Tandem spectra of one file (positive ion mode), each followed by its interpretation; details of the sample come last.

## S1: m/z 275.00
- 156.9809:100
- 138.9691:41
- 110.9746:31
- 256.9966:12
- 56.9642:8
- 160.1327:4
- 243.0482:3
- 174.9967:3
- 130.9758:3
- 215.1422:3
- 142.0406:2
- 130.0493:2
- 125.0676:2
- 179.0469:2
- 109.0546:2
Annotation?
Likely inorganic or metal-containing ion. tR 111 s.

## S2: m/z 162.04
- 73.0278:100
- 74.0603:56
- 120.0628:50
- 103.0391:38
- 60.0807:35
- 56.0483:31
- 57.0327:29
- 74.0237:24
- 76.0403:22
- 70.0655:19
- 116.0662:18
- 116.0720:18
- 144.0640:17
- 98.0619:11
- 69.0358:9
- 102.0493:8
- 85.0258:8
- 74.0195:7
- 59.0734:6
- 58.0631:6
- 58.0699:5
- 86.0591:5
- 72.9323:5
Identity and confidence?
Fragments with one fitting formula: 103.0391 C4H7O3+, 74.0603 C3H8NO+, 74.0237 C2H4NO2+. tR 112 s.

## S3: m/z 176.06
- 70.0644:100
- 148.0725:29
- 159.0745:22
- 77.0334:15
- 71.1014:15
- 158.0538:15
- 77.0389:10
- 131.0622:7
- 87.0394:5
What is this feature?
Likely inorganic or metal-containing ion. This scan alone may not settle the call. tR 112 s.

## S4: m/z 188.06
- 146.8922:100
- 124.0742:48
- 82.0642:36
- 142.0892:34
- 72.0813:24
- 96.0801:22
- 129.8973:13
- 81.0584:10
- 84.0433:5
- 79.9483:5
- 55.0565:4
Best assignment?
Likely inorganic or metal-containing ion. This scan alone may not settle the call. tR 112 s.

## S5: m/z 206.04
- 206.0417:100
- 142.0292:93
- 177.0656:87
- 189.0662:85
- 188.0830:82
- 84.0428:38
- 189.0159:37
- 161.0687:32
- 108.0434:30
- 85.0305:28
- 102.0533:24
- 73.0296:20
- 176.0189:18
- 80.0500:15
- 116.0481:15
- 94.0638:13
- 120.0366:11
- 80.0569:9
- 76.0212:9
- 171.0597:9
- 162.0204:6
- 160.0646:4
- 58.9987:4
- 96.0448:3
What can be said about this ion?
Likely inorganic or metal-containing ion. This scan alone may not settle the call. tR 112 s.

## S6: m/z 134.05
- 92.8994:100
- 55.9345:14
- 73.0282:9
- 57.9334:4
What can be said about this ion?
Likely inorganic or metal-containing ion. This scan alone may not settle the call. tR 112 s.

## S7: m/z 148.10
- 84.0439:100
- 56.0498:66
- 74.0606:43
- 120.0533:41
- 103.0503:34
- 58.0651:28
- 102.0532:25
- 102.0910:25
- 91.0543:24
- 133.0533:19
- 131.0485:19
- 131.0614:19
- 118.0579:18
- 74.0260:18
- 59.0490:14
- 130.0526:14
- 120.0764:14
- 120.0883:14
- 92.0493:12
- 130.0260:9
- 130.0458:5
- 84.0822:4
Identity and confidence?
Likely inorganic or metal-containing ion. This scan alone may not settle the call. tR 112 s.

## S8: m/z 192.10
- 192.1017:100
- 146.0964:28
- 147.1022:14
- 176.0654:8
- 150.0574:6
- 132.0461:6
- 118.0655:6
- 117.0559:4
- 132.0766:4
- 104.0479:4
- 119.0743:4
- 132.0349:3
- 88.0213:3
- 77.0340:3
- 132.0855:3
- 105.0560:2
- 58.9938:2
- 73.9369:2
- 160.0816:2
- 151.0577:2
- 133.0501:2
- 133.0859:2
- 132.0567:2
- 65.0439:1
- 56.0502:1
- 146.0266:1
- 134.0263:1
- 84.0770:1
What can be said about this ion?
Likely inorganic or metal-containing ion. This scan alone may not settle the call. The spectrum may be mixed. tR 112 s.

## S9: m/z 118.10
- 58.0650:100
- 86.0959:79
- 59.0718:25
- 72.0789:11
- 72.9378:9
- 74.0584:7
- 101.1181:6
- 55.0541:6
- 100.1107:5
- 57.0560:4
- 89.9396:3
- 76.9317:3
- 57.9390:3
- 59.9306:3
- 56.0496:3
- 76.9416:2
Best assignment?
Unknown. tR 112 s.

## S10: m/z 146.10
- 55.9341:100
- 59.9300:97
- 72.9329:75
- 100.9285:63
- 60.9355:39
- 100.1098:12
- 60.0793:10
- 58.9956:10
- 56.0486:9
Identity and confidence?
Likely inorganic or metal-containing ion. This scan alone may not settle the call. tR 113 s.

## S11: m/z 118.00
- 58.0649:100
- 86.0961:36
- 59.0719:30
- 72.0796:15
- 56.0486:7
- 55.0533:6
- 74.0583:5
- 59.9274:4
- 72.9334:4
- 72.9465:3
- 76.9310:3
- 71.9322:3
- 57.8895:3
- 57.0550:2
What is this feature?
Likely inorganic or metal-containing ion. This scan alone may not settle the call. tR 113 s.

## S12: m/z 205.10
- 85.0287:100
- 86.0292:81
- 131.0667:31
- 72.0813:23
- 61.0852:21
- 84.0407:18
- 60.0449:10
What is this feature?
Likely inorganic or metal-containing ion. This scan alone may not settle the call. tR 113 s.

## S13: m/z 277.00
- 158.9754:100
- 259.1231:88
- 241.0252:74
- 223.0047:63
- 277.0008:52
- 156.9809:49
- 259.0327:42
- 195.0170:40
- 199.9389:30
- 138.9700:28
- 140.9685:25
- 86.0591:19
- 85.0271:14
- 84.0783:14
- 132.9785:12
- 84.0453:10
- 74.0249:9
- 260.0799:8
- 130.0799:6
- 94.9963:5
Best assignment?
Likely inorganic or metal-containing ion. This scan alone may not settle the call. The spectrum may be mixed. tR 113 s.

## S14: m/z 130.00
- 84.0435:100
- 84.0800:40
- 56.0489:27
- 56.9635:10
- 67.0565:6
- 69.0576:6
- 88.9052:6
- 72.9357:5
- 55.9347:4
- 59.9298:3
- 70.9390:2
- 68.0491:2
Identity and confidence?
Likely inorganic or metal-containing ion. This scan alone may not settle the call. tR 113 s.

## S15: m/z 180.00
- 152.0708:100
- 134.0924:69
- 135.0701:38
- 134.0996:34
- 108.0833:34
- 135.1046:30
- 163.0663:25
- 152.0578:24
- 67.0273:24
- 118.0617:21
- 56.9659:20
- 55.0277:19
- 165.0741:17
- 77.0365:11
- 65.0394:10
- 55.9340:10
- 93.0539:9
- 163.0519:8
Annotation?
Likely inorganic or metal-containing ion. This scan alone may not settle the call. tR 113 s.

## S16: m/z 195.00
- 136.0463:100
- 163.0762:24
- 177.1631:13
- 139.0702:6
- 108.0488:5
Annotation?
Likely inorganic or metal-containing ion. This scan alone may not settle the call. tR 113 s.

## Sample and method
Source: Mus musculus
Instrument: ABI Sciex 5600 TripleTOF
Sample: treatment: none (chow diet); genotype: wild type; material: serum; chromatography: Reversed phase; ACQUITY UPLC BEH C18 (100 x 2.1mm,1.7um)
Data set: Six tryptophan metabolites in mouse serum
